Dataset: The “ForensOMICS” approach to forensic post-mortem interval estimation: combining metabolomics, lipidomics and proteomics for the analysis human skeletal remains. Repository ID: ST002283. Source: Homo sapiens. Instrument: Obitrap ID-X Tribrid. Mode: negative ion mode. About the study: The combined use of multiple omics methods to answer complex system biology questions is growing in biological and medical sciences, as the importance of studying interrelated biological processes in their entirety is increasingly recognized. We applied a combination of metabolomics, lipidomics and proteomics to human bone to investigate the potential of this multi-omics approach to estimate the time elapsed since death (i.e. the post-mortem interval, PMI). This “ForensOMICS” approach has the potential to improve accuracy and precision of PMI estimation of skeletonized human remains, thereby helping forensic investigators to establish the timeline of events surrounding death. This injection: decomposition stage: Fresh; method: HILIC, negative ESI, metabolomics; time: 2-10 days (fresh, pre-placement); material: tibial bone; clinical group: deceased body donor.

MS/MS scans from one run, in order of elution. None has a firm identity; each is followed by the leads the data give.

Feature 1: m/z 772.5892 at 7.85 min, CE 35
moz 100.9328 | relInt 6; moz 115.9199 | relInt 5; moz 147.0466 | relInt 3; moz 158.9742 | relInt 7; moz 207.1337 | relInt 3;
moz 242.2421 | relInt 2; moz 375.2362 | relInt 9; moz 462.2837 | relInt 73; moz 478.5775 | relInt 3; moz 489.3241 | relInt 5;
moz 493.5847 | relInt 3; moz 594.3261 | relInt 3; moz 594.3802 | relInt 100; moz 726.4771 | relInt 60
Composition C43H82NO10-; not identified further. Some main peaks are unassigned, so the spectrum may be mixed.

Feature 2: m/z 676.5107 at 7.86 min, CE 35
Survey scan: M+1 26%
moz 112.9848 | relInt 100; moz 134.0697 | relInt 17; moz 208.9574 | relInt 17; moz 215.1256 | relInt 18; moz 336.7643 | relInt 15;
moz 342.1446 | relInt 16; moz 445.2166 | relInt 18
Tentative composition C38H71NNaO7-. Another ion of the same compound would help confirm this.
Peak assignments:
112.9848 C2H2NaO4-
215.1256 C9H20NaO4-

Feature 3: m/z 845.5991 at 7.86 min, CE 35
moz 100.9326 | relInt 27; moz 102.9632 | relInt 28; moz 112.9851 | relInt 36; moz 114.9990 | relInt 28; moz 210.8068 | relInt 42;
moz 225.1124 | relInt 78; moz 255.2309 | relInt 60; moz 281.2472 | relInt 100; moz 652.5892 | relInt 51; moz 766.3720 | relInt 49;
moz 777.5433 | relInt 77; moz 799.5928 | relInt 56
Tentative composition C43H87N2NaO10P-. Another ion of the same compound would help confirm this. The spectrum may be mixed.
Peak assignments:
112.9851 C2H2NaO4-
255.2309 C16H31O2-
799.5928 C42H85N2NaO8P-

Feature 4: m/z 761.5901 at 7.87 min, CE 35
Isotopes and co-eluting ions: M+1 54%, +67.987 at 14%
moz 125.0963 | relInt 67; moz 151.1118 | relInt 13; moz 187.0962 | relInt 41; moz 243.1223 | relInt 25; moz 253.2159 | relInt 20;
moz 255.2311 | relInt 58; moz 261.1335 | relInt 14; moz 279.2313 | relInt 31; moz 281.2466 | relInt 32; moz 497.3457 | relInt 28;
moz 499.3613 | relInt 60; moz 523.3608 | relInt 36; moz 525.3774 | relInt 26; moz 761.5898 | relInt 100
Tentative composition C46H81O8-.
Peak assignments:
125.0963 C8H13O-
151.1118 C10H15O-
187.0962 C9H15O4-
243.1223 C12H19O5-
253.2159 C16H29O2-
255.2311 C16H31O2-
261.1335 C12H21O6-
279.2313 C18H31O2-
281.2466 C18H33O2-
497.3457 C28H49O7-
499.3613 C28H51O7-
523.3608 C30H51O7-
525.3774 C30H53O7-
761.5898 C46H81O8- precursor

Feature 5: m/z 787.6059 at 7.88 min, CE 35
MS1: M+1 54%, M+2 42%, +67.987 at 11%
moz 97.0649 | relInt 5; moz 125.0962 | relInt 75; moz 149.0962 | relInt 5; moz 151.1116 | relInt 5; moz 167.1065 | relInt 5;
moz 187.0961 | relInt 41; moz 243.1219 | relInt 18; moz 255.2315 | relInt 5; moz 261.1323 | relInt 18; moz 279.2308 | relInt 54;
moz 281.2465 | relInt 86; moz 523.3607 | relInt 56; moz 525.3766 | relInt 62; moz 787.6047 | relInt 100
Tentative composition C48H83O8-.
Peak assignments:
97.0649 C6H9O-
125.0962 C8H13O-
149.0962 C10H13O-
151.1116 C10H15O-
167.1065 C10H15O2-
187.0961 C9H15O4-
243.1219 C12H19O5-
255.2315 C16H31O2-
261.1323 C12H21O6-
279.2308 C18H31O2-
281.2465 C18H33O2-
523.3607 C30H51O7-
525.3766 C30H53O7-
787.6047 C48H83O8- precursor

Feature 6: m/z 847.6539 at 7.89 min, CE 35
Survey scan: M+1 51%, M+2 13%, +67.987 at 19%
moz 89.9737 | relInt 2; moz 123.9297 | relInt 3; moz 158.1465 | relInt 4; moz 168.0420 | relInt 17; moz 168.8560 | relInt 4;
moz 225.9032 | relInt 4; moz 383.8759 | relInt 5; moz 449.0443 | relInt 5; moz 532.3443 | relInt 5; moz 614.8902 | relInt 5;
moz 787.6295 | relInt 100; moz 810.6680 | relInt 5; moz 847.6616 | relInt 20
Probably SM 40:1;O3, C45H91N2O7P, as [M+HCOO]-. This scan alone may not settle the call.
Peak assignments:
168.0420 C4H11NO4P-
787.6295 C44H88N2O7P-

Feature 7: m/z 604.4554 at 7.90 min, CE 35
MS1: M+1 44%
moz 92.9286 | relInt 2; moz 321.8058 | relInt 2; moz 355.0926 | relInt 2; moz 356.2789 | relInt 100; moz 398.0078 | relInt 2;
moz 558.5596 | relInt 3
Candidate ion formulas, none certain: C36H62NO6- (score 0.39, explains 56%).

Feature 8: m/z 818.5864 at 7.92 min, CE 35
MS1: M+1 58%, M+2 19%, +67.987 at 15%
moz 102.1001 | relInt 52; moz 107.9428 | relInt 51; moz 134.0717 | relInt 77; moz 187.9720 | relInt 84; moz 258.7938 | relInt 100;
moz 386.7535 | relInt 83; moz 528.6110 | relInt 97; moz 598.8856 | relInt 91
Tentative composition C44H85NO10P-. Some main peaks are unassigned, so the spectrum may be mixed.

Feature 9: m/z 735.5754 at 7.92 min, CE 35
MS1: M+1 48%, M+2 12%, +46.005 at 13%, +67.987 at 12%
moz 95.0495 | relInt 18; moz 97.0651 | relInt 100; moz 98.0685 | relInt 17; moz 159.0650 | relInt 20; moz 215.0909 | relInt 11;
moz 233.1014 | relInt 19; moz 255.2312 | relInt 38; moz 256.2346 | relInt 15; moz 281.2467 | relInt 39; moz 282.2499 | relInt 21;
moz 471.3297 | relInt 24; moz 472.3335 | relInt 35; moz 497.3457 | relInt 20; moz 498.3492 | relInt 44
Tentative composition C44H79O8-.
Peak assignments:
95.0495 C6H7O-
97.0651 C6H9O-
159.0650 C7H11O4-
215.0909 C10H15O5-
233.1014 C10H17O6-
255.2312 C16H31O2-
281.2467 C18H33O2-
471.3297 C26H47O7-
497.3457 C28H49O7-

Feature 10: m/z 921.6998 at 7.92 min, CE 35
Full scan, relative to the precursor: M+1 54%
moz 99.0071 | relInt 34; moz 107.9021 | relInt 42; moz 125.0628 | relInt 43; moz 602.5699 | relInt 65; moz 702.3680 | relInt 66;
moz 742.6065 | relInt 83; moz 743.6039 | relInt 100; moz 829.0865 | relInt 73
Tentative composition C61H93O6-.

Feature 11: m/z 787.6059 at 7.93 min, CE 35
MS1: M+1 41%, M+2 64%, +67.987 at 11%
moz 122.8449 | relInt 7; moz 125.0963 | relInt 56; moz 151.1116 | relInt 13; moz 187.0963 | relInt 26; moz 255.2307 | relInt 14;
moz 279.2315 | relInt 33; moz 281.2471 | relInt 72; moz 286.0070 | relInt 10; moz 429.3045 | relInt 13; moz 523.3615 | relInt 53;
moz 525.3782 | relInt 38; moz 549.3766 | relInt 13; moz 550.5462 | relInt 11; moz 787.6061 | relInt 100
Tentative composition C48H83O8-.
Peak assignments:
125.0963 C8H13O-
151.1116 C10H15O-
187.0963 C9H15O4-
255.2307 C16H31O2-
279.2315 C18H31O2-
281.2471 C18H33O2-
523.3615 C30H51O7-
525.3782 C30H53O7-
549.3766 C32H53O7-
787.6061 C48H83O8- precursor

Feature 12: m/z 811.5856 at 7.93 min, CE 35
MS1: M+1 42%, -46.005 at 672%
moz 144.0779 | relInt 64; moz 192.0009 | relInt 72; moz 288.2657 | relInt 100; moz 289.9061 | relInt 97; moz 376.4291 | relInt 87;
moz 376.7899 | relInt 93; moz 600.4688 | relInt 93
Tentative composition C43H85N2NaO8P-. Another ion of the same compound would help confirm this.
Peak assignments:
144.0779 C8H11NNa-

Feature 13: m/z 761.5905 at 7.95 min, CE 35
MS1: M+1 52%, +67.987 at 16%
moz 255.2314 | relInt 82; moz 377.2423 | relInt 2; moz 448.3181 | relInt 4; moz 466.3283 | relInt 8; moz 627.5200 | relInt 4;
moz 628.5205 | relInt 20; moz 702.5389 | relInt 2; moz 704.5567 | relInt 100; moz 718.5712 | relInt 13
Tentative composition C46H81O8-.
Peak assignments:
255.2314 C16H31O2-

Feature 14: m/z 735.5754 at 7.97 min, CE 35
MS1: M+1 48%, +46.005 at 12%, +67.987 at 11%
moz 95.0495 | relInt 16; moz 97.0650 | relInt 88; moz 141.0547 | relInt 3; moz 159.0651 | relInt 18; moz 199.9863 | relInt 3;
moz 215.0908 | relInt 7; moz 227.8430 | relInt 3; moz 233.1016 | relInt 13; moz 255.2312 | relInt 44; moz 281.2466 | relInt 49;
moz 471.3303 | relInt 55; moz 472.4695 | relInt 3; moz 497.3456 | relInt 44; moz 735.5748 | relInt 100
Tentative composition C44H79O8-.
Peak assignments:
95.0495 C6H7O-
97.0650 C6H9O-
159.0651 C7H11O4-
215.0908 C10H15O5-
233.1016 C10H17O6-
255.2312 C16H31O2-
281.2466 C18H33O2-
471.3303 C26H47O7-
497.3456 C28H49O7-
735.5748 C44H79O8- precursor

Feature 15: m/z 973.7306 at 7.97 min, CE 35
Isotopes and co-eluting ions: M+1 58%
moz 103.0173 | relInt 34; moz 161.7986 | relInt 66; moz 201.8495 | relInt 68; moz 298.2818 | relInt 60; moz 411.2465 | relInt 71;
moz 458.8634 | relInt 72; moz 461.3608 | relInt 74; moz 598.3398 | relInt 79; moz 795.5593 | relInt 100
Tentative composition C65H97O6-. Some main peaks are unassigned, so the spectrum may be mixed.

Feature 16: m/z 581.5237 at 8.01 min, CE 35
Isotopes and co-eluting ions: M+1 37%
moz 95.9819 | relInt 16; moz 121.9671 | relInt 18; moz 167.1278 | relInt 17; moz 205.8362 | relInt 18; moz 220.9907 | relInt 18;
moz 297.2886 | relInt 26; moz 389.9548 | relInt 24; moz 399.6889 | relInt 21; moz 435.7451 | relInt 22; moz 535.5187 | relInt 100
Tentative composition C35H69N2O4-. Some main peaks are unassigned, so the spectrum may be mixed.

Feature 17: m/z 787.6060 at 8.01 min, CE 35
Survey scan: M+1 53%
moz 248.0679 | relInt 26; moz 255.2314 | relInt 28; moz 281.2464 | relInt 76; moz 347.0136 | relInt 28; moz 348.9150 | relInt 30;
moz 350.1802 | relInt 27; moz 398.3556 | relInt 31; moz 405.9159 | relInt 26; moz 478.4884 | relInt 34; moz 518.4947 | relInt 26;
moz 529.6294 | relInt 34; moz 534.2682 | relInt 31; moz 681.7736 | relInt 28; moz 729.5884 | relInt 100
Composition C48H83O8-; not identified further. This scan alone may not settle the call. Some main peaks are unassigned, so the spectrum may be mixed.

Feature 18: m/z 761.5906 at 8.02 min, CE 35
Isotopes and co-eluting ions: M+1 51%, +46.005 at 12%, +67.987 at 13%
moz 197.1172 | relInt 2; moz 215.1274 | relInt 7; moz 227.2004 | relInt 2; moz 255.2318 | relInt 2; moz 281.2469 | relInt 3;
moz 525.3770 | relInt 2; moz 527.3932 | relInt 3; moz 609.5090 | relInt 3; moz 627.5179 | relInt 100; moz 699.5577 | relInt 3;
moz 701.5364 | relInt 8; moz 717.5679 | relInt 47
Tentative composition C46H81O8-.
Peak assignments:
215.1274 C11H19O4-
701.5364 C43H73O7-
717.5679 C44H77O7-

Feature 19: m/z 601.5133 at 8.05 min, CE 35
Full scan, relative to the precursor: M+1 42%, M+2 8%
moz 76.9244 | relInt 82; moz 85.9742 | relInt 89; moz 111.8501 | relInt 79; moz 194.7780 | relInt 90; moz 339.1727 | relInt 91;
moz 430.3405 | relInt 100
Reads as inorganic or metal-containing ion.

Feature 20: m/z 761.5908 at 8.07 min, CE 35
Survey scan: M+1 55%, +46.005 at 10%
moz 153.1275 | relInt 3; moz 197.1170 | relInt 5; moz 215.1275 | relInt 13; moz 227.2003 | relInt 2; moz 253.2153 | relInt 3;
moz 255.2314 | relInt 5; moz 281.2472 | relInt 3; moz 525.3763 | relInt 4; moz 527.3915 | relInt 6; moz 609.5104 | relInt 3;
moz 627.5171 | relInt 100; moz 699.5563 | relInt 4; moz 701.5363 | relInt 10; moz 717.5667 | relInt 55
Tentative composition C46H81O8-.
Peak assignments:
197.1170 C11H17O3-
215.1275 C11H19O4-
255.2314 C16H31O2-
527.3915 C30H55O7-
699.5563 C44H75O6-
701.5363 C43H73O7-
717.5667 C44H77O7-

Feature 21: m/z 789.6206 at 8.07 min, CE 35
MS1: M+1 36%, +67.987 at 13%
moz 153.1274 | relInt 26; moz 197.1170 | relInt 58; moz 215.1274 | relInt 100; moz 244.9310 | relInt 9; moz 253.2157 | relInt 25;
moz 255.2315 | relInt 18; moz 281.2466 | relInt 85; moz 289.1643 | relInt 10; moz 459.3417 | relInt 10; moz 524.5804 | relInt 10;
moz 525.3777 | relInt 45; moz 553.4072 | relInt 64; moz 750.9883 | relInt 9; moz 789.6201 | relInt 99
Tentative composition C48H85O8-.
Peak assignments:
153.1274 C10H17O-
197.1170 C11H17O3-
215.1274 C11H19O4-
253.2157 C16H29O2-
255.2315 C16H31O2-
281.2466 C18H33O2-
289.1643 C14H25O6-
459.3417 C29H47O4-
525.3777 C30H53O7-
553.4072 C32H57O7-
789.6201 C48H85O8- precursor

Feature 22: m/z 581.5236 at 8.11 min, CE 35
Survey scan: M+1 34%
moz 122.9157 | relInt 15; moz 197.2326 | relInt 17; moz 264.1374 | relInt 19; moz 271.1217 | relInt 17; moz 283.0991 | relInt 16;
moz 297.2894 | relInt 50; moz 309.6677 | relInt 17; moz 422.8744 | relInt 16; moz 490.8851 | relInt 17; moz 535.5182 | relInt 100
Tentative composition C35H69N2O4-.
Peak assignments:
297.2894 C18H37N2O-
535.5182 C34H67N2O2-

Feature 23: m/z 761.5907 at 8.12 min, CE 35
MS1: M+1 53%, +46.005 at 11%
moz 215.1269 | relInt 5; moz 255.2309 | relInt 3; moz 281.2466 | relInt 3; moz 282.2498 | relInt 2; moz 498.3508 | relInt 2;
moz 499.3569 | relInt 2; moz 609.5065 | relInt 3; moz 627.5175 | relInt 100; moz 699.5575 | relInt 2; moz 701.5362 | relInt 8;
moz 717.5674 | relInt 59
Tentative composition C46H81O8-.
Peak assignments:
215.1269 C11H19O4-
701.5362 C43H73O7-
717.5674 C44H77O7-

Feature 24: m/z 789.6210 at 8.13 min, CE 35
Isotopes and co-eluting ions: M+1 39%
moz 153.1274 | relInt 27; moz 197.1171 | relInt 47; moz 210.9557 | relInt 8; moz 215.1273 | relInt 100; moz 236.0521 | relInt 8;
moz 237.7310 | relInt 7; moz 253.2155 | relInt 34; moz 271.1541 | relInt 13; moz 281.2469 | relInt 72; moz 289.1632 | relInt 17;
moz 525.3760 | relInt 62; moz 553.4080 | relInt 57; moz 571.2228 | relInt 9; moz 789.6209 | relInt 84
Tentative composition C48H85O8-.
Peak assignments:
153.1274 C10H17O-
197.1171 C11H17O3-
215.1273 C11H19O4-
253.2155 C16H29O2-
271.1541 C14H23O5-
281.2469 C18H33O2-
289.1632 C14H25O6-
525.3760 C30H53O7-
553.4080 C32H57O7-
789.6209 C48H85O8- precursor

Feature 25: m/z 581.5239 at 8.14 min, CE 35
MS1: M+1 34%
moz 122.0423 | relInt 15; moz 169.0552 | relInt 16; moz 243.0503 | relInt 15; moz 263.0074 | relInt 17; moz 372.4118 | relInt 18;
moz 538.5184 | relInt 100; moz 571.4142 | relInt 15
Tentative composition C35H69N2O4-. This scan alone may not settle the call.
Peak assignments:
538.5184 C34H68NO3-

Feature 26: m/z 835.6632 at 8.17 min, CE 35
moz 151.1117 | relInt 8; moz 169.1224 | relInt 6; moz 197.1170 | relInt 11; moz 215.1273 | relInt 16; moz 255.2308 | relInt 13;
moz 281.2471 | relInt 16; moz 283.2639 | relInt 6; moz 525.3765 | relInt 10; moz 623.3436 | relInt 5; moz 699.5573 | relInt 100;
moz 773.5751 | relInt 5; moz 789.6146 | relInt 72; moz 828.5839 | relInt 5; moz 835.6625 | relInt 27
Tentative composition C50H91O9-. This scan alone may not settle the call. The spectrum may be mixed.
Peak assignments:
151.1117 C10H15O-
169.1224 C10H17O2-
197.1170 C11H17O3-
215.1273 C11H19O4-
255.2308 C16H31O2-
281.2471 C18H33O2-
283.2639 C18H35O2-
525.3765 C30H53O7-
789.6146 C48H85O8-
835.6625 C50H91O9- precursor

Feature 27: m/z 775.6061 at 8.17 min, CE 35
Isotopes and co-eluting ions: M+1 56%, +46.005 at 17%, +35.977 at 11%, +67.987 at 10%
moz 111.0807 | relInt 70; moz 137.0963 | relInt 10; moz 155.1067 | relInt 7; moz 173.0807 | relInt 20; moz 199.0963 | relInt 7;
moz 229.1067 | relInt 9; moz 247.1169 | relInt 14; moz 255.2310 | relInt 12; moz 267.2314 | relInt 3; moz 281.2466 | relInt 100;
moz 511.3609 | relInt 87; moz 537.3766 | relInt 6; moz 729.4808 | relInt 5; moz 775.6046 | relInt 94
Tentative composition C47H83O8-.
Peak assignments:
111.0807 C7H11O-
137.0963 C9H13O-
155.1067 C9H15O2-
173.0807 C8H13O4-
199.0963 C10H15O4-
229.1067 C11H17O5-
247.1169 C11H19O6-
255.2310 C16H31O2-
281.2466 C18H33O2-
511.3609 C29H51O7-
537.3766 C31H53O7-
775.6046 C47H83O8- precursor

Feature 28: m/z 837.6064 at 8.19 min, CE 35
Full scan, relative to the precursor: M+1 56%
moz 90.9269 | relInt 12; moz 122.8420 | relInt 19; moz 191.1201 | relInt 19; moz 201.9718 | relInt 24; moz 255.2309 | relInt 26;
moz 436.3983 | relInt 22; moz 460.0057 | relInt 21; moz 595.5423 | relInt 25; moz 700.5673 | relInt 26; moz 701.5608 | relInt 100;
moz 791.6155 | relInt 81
Tentative composition C45H87N2NaO8P-. Another ion of the same compound would help confirm this.
Peak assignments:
255.2309 C16H31O2-

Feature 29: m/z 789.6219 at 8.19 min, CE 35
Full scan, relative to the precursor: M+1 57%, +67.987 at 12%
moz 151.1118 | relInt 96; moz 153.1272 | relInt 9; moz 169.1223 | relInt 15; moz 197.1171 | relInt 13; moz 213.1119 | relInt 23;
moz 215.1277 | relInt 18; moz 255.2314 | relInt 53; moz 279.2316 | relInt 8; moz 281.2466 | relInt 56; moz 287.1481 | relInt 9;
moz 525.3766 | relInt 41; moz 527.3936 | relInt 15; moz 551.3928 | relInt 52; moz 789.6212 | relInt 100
Tentative composition C48H85O8-.
Peak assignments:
151.1118 C10H15O-
153.1272 C10H17O-
169.1223 C10H17O2-
197.1171 C11H17O3-
213.1119 C11H17O4-
215.1277 C11H19O4-
255.2314 C16H31O2-
279.2316 C18H31O2-
281.2466 C18H33O2-
287.1481 C14H23O6-
525.3766 C30H53O7-
527.3936 C30H55O7-
551.3928 C32H55O7-
789.6212 C48H85O8- precursor
